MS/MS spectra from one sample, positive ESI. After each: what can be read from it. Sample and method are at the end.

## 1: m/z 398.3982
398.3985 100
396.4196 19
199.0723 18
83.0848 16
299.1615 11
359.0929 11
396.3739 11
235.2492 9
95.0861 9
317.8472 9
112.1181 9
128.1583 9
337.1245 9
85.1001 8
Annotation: Tentative composition C25H52NO2+. This scan alone may not settle the call. Retention 9.2 min.

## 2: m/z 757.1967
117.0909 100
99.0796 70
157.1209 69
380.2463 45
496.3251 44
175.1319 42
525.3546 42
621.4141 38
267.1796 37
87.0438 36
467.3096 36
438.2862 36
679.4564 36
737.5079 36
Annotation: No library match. Formula: undetermined. Fragments with one fitting formula: 87.0438 C4H7O2+. Retention 9.2 min.

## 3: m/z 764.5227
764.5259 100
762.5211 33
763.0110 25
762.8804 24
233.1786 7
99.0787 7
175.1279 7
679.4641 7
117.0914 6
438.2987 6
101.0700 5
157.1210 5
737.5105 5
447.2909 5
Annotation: Tentative composition C43H75NO8P+. This scan alone may not settle the call. Retention 9.3 min.

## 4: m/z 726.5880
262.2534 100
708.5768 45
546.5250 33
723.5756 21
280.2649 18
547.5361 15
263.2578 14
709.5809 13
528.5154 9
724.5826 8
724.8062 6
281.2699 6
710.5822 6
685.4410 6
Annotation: Tentatively the lipid HexCer 36:2;O2 (C42H79NO8, [M+H]+). Estimated probability 0.63. Retention 9.3 min.

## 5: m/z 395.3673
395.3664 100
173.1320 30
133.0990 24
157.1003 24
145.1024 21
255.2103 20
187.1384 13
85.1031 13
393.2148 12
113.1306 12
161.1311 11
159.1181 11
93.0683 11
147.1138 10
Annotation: Composition C29H47+; not identified further. Retention 9.3 min.

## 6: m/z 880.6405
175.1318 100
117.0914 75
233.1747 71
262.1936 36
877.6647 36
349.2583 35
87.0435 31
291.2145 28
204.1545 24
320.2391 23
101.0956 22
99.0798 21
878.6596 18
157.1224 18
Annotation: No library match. Formula: undetermined. Fragments with one fitting formula: 157.1224 C9H17O2+, 117.0914 C6H13O2+, 87.0435 C4H7O2+. Retention 9.3 min.

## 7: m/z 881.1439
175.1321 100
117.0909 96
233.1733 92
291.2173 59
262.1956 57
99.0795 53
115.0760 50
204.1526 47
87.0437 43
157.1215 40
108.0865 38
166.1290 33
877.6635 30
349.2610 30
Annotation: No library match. Formula: undetermined. Fragments with one fitting formula: 115.0760 C6H11O2+, 87.0437 C4H7O2+. Retention 9.3 min.

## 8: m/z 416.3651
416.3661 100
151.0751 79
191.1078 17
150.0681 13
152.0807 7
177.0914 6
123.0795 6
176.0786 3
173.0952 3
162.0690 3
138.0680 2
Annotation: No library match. Tentative formulas, best first: C24H51NO2P+, score 0.10. Retention 9.4 min.

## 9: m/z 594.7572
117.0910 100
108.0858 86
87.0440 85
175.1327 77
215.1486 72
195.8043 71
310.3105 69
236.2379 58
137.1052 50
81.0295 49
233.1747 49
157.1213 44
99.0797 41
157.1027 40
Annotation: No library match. Formula: undetermined. Fragments with one fitting formula: 87.0440 C4H7O2+. Retention 9.4 min.

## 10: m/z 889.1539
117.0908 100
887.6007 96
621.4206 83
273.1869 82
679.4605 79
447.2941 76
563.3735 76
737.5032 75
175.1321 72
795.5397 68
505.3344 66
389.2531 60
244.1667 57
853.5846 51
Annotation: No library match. Formula: undetermined. Retention 9.4 min.

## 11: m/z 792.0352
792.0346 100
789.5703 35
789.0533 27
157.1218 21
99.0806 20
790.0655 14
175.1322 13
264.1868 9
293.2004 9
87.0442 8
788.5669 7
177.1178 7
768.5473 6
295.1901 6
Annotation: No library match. Formula: undetermined. Fragments with one fitting formula: 99.0806 C6H11O+, 87.0442 C4H7O2+. Retention 9.4 min.

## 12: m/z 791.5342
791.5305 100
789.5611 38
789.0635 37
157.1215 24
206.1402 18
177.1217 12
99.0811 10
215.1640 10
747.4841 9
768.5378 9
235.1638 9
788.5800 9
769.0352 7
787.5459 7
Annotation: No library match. Formula: undetermined. Fragments with one fitting formula: 99.0811 C6H11O+. Retention 9.4 min.

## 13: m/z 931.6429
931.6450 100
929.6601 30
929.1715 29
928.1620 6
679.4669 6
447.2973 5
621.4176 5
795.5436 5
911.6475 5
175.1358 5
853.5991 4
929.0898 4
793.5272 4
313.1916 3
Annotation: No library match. Formula: undetermined. Losses from the precursor: C6H6 to 853.5991. Retention 9.4 min.

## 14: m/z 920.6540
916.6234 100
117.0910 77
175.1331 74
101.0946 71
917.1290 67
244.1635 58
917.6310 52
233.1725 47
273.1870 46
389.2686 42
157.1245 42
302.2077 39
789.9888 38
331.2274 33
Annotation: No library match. Formula: undetermined. Fragments with one fitting formula: 117.0910 C6H13O2+. Retention 9.5 min.

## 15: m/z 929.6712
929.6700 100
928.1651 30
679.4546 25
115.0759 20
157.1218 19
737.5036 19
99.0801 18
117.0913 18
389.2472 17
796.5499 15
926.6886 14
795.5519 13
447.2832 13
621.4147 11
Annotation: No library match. Formula: undetermined. Fragments with one fitting formula: 117.0913 C6H13O2+, 115.0759 C6H11O2+. Retention 9.5 min.

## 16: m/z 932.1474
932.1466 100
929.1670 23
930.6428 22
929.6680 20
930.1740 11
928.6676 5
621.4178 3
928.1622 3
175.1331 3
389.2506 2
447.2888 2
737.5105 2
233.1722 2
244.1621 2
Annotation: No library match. Formula: undetermined. Retention 9.5 min.

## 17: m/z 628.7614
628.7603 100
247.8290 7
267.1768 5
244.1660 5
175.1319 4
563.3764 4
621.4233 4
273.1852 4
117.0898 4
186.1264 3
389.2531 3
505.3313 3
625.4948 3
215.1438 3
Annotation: Likely inorganic or metal-containing ion. This scan alone may not settle the call. Estimated probability 0.78. Retention 9.5 min.

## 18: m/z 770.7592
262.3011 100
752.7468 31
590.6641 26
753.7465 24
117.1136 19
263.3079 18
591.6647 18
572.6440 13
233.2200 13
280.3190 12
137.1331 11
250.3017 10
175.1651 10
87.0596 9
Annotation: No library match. Formula: undetermined. Losses from the precursor: H2O to 752.7468. Fragments with one fitting formula: 137.1331 C10H17+, 117.1136 C4H13N4+. Retention 9.7 min.

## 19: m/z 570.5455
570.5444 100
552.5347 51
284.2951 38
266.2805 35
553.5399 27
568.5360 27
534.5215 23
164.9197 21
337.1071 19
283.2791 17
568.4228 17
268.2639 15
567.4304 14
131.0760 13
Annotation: Tentative composition C35H72NO4+. Retention 9.7 min.

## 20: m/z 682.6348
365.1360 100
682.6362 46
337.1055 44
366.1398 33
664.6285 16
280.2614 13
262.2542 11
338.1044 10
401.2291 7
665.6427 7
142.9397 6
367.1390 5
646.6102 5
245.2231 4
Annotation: Composition C42H84NO5+; not identified further. Retention 9.7 min.

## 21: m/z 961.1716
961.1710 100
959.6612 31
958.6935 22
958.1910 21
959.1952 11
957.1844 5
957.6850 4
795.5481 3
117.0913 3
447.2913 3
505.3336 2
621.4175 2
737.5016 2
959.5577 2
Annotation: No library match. Formula: undetermined. Fragments with one fitting formula: 117.0913 C6H13O2+. Retention 9.7 min.

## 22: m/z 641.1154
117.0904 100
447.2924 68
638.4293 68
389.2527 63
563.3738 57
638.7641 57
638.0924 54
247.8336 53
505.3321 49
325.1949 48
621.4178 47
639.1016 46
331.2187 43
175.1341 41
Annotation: Tentative composition C30H25O16+. This scan alone may not settle the call. Some main peaks are unassigned, so the spectrum may be mixed. Retention 9.7 min.

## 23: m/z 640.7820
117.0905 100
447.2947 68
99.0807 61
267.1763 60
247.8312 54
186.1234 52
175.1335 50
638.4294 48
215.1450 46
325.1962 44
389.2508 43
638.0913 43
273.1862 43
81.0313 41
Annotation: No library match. Formula: undetermined. Fragments with one fitting formula: 99.0807 C6H11O+. Retention 9.8 min.

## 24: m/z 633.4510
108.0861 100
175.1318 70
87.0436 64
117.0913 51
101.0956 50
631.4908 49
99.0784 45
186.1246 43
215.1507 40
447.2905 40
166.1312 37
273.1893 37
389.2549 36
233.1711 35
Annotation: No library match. Formula: undetermined. Fragments with one fitting formula: 117.0913 C6H13O2+, 87.0436 C4H7O2+. Retention 9.8 min.

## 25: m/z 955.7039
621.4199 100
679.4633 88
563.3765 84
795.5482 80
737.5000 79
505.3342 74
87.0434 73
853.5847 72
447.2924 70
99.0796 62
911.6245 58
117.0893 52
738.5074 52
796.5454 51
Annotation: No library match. Formula: undetermined. Fragments with one fitting formula: 87.0434 C4H7O2+. Retention 9.8 min.

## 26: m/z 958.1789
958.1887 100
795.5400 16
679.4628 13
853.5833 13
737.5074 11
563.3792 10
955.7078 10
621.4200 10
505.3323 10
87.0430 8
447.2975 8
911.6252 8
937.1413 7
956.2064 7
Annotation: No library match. Formula: undetermined. Fragments with one fitting formula: 87.0430 C4H7O2+. Retention 9.9 min.

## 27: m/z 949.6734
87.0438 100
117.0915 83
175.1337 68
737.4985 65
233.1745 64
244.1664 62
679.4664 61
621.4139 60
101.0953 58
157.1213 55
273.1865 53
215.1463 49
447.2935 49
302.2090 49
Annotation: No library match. Formula: undetermined. Fragments with one fitting formula: 117.0915 C6H13O2+, 87.0438 C4H7O2+. Retention 9.9 min.

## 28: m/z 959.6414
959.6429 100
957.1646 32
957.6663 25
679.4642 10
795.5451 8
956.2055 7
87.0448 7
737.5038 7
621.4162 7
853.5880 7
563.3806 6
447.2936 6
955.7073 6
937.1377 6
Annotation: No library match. Formula: undetermined. Fragments with one fitting formula: 87.0448 C4H7O2+. Retention 9.9 min.

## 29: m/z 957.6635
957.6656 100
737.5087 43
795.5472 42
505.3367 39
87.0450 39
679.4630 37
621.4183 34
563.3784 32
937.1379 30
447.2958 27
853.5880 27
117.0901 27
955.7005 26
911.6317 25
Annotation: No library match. Formula: undetermined. Retention 9.9 min.

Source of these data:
Species: Homo sapiens
Mass spectrometer: maXis
This injection: material: feces
Title: Danone fermentation study
MassIVE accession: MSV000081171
